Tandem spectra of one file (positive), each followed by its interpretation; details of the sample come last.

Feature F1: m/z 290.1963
290.1956 100 precursor
272.1869 36
137.0962 29 C9H13O+ loss of C5H15NO4
112.0759 22 C6H10NO+ loss of C8H18O4
84.0810 15 C5H10N+
101.0602 11 C5H9O2+ loss of C9H19NO3
109.1015 11 C8H13+ loss of C6H15NO5
100.0755 10 C5H10NO+ loss of C9H18O4
151.0611 9 C5H11O5+ loss of C9H17N
68.9730 7
Interpretation: Ion C14H28NO5+, likely [M+H]+ of C14H27NO5; structure open. Retention time: 130 s.

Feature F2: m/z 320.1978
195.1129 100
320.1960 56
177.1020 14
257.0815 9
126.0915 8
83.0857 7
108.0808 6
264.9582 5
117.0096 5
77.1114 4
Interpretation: Tentative formulas, best first: C17H26N3O3+ 0.10. Low-mass fragments fit 126.0915 C7H12NO+, 108.0808 C7H10N+, 83.0857 C6H11+. Retention time: 180 s.

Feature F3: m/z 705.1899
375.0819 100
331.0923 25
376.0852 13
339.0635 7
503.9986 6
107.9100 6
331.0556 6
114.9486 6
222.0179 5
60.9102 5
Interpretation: Tentative formulas, best first: C33H34N2NaO14+ 0.37. Retention time: 204 s.

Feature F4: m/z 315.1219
216.1751 100
269.0808 91 C16H13O4+ loss of C2H6O
297.1115 66 C18H17O4+ loss of H2O
123.0439 38 C7H7O2+ loss of C11H12O3
55.0545 27 C4H7+
Interpretation: The ion is C18H19O5+. Class: 2-arylbenzofuran flavonoids. A better scan would help confirm this. Retention time: 227 s.

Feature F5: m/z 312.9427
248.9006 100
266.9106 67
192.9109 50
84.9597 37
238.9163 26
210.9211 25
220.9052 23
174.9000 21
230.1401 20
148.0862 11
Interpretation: Likely inorganic or metal-containing ion. Retention time: 720 s.

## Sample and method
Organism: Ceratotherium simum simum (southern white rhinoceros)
MS platform: Q Exactive
Study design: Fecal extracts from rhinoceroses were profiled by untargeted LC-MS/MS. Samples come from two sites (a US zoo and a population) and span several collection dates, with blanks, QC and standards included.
Latitude and longitude as deposited: 32.88 N, 117.23 W
Material: feces
Method: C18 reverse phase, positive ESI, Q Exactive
Setting: zoo
Health: healthy
Extract: methanol-water (1:1)
Sex: female
Project: SD Zoo - Rhino fecal samples 2019
